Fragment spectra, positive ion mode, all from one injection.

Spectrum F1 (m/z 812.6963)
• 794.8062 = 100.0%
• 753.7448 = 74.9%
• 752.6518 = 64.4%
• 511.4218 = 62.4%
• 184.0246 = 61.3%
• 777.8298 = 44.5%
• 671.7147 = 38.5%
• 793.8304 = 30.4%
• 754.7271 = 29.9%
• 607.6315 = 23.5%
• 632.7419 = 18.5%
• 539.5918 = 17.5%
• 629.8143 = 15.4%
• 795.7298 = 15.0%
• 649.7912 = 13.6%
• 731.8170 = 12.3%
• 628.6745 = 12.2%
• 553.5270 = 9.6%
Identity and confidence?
Ion formula probably C48H94NO8+. Elutes at 24.6 min.

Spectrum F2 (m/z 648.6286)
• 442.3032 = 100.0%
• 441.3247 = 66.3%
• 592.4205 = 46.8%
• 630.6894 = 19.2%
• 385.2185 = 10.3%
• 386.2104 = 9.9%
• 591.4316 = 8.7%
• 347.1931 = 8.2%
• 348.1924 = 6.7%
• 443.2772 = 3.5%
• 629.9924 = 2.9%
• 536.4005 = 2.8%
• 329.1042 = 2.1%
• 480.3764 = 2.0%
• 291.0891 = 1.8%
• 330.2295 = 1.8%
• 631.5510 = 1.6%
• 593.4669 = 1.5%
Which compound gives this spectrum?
The ion is C42H82NO3+. This scan alone may not settle the call. Elutes at 24.6 min.

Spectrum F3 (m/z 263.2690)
• 132.1383 = 100.0% C7H18NO+
• 104.9921 = 13.7%
Annotation?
Ion formula probably C14H35N2O2+. Estimated probability 0.74. Elutes at 24.6 min.

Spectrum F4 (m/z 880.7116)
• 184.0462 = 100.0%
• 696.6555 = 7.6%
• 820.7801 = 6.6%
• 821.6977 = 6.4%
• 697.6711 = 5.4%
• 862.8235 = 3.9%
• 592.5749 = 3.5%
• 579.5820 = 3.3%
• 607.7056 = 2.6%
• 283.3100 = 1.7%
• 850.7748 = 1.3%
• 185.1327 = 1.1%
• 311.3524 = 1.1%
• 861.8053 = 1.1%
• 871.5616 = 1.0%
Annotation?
Ion formula probably C52H99NO7P+. This scan alone may not settle the call. Elutes at 24.2 min.

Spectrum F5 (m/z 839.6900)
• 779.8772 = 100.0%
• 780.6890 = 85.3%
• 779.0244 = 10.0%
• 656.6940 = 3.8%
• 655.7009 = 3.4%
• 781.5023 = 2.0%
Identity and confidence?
Ion formula probably C47H95N2NaO6P+. The selected precursor is its M+2 isotope peak. Elutes at 24.2 min.

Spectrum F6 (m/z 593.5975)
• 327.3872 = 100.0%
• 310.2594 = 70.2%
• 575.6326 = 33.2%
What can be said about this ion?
Ion formula probably C38H77N2O2+. This scan alone may not settle the call. Elutes at 23.9 min.

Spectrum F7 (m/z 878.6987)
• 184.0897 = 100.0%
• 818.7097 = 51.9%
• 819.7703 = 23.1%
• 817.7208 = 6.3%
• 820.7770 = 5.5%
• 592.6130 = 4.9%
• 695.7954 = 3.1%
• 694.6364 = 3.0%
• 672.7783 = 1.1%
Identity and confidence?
Ion formula probably C52H97NO7P+. This scan alone may not settle the call. Elutes at 24.0 min.

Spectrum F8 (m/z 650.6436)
• 632.6347 = 100.0% C42H82NO2+
• 284.2951 = 34.7% C18H38NO+
• 266.2845 = 16.5% C18H36N+
• 302.3055 = 8.3% C18H40NO2+
• 614.6238 = 6.7% C42H80NO+
• 366.3734 = 3.4%
• 650.6466 = 3.1% precursor
• 268.2999 = 2.6%
• 95.0853 = 2.0%
• 349.3470 = 1.8%
• 109.1011 = 1.6%
• 443.2984 = 1.5%
• 254.2844 = 1.4%
• 97.1010 = 1.2%
• 123.1169 = 1.1%
• 442.2952 = 1.0%
Best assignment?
Tentatively the lipid Cer 42:1;O2 (C42H83NO3, [M+H]+). Estimated probability 0.67. Elutes at 24.7 min.

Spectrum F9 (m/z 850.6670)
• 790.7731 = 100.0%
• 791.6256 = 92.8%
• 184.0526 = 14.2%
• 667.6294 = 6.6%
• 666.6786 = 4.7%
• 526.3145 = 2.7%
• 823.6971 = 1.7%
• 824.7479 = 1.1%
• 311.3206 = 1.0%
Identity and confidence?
Ion formula probably C50H93NO7P+. This scan alone may not settle the call. Elutes at 23.8 min.

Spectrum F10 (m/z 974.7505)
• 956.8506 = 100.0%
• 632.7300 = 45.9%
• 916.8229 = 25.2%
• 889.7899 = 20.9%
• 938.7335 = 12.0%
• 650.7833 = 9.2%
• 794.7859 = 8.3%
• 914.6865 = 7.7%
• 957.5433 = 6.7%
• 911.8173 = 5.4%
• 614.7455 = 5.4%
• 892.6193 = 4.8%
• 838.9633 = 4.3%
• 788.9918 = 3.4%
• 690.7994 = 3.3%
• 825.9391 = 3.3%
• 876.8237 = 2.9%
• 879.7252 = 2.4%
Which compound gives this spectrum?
The ion is C54H104NO13+. This scan alone may not settle the call. Some main peaks are unassigned, so the spectrum may be mixed. Elutes at 24.0 min.

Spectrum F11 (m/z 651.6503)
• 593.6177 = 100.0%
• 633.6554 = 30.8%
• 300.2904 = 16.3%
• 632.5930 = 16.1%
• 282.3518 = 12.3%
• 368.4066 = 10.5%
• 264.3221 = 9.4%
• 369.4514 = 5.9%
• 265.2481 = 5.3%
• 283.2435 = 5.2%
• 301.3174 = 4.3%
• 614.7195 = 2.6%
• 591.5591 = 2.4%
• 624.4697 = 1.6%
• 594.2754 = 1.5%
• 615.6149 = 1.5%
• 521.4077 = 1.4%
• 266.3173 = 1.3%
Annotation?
Reads as inorganic or metal-containing ion. This scan alone may not settle the call. Estimated probability 0.78. Elutes at 23.9 min.

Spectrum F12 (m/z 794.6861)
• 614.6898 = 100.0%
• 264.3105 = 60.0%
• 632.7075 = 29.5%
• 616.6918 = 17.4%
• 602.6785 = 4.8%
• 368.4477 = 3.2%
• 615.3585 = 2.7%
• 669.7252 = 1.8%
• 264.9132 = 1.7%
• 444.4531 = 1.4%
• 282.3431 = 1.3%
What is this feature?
Ion formula probably C48H92NO7+. This scan alone may not settle the call. Elutes at 24.4 min.

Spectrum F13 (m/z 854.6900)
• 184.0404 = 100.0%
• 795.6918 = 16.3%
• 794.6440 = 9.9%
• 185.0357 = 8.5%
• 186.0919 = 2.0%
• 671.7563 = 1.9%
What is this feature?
Ion formula probably C50H95NO7P+. The selected precursor is its M+2 isotope peak. Elutes at 23.9 min.

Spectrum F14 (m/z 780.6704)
• 600.6461 = 100.0% C42H82N+
• 264.2966 = 60.7%
• 618.6508 = 29.8%
• 602.6576 = 16.2% C42H84N+
• 655.6926 = 7.7%
• 737.5875 = 4.9%
• 588.6515 = 4.4%
• 354.4124 = 3.3%
• 656.7065 = 2.6%
• 444.3702 = 1.4%
• 282.2693 = 1.3%
• 762.7175 = 1.0%
What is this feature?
C47H90NO7+; most likely C47H91NO8 as [M+H-H2O]+. No structure assigned. This scan alone may not settle the call. Estimated probability 0.92. Elutes at 24.0 min.

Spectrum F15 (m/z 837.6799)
• 654.6161 = 100.0%
• 778.6079 = 43.0% C44H86NNaO6P+
• 146.9818 = 10.6% C2H5NaO4P+
• 837.6819 = 3.5% precursor
• 632.6347 = 2.4%
• 614.6240 = 2.4%
Which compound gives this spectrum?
Likely the lipid SM 42:1;O2 (C47H95N2O6P, [M+Na]+). Estimated probability 0.83. Elutes at 24.3 min.

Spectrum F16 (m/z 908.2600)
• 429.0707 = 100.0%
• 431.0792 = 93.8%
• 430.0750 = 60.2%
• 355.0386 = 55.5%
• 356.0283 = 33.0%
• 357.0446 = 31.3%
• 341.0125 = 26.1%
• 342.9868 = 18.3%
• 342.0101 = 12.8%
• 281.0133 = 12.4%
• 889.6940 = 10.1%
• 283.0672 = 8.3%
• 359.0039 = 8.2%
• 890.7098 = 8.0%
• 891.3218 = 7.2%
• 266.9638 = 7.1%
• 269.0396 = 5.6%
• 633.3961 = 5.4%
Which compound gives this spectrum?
Reads as siloxane background ion. This scan alone may not settle the call. Estimated probability 0.93. Elutes at 24.1 min.

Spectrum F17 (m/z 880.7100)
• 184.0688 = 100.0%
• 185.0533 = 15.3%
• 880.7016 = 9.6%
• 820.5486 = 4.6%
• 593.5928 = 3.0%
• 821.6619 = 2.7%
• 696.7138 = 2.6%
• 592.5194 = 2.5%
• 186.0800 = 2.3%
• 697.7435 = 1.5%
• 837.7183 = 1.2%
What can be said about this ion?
Ion formula probably C52H99NO7P+. This scan alone may not settle the call. Some main peaks are unassigned, so the spectrum may be mixed. Elutes at 23.9 min.

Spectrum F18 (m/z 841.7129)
• 781.6580 = 100.0% C46H90N2O5P+
• 183.9913 = 62.2% C7H5O4P+•
• 782.6284 = 28.8%
• 780.6848 = 19.7%
• 823.7053 = 19.2% C49H96N2O5P+
• 657.6771 = 2.4%
• 717.6534 = 2.2%
• 811.8358 = 2.2%
• 656.6448 = 1.8%
• 632.6688 = 1.7%
• 812.7335 = 1.4%
• 779.7103 = 1.1%
What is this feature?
Likely the lipid SM 44:2;O2 (C49H97N2O6P, [M+H]+). This scan alone may not settle the call. Estimated probability 0.73. Elutes at 24.2 min.

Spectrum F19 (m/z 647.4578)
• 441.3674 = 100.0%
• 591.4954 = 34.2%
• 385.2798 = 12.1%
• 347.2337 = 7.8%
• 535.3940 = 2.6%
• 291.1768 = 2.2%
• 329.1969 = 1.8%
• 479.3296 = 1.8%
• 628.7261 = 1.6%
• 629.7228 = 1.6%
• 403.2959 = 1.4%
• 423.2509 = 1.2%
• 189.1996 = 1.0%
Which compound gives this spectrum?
Ion formula probably C42H64O3P+. This scan alone may not settle the call. Elutes at 24.7 min.

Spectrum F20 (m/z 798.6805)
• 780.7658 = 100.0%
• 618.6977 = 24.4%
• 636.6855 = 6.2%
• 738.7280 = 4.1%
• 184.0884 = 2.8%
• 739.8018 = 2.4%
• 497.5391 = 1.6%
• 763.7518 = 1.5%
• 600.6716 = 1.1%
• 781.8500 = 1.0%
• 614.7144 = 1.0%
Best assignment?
The ion is C47H92NO8+. This scan alone may not settle the call. Some main peaks are unassigned, so the spectrum may be mixed. Elutes at 24.0 min.

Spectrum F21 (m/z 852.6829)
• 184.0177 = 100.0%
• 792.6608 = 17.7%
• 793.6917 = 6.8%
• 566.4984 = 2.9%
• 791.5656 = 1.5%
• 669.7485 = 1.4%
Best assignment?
Ion formula probably C50H95NO7P+. This scan alone may not settle the call. Elutes at 23.9 min.

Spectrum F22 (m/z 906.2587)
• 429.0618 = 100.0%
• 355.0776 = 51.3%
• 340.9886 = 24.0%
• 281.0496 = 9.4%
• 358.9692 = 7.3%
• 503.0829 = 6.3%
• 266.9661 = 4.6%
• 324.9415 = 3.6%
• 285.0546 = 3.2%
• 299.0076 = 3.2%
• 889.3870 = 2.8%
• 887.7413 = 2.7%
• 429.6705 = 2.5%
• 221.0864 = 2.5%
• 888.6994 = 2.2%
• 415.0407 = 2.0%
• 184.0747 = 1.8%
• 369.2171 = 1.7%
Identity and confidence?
Reads as siloxane background ion. This scan alone may not settle the call. Estimated probability 0.93. Elutes at 24.1 min.

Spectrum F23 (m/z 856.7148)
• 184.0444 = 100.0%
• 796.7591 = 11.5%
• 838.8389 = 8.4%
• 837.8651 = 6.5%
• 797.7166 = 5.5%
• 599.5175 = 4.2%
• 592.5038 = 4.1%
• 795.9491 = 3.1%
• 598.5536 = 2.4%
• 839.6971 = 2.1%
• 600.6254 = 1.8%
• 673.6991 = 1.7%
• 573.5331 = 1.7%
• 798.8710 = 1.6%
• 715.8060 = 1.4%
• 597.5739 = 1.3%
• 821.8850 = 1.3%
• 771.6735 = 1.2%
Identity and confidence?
The ion is C50H99NO7P+. This scan alone may not settle the call. Elutes at 24.7 min.

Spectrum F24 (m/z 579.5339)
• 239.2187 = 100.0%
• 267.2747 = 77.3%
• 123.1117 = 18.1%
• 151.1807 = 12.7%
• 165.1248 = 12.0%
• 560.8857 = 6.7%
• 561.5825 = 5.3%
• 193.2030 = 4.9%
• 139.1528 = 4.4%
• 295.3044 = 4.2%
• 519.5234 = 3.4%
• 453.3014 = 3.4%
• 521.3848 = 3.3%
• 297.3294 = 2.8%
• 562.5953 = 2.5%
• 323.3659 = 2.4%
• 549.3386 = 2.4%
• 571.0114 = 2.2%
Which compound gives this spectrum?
The ion is C37H71O4+. This scan alone may not settle the call. Elutes at 24.2 min.

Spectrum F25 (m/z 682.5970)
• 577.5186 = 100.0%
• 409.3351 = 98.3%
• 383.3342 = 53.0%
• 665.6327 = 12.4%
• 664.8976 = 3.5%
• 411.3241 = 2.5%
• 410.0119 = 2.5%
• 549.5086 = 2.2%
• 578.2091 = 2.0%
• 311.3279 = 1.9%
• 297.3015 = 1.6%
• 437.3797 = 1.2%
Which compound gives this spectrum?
The ion is C41H80NO6+. This scan alone may not settle the call. Elutes at 24.7 min.

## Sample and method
Instrument: LTQ Velos ETD
Run type: pooled QC
Method: LC-MS/MS lipidomics, positive mode
Project: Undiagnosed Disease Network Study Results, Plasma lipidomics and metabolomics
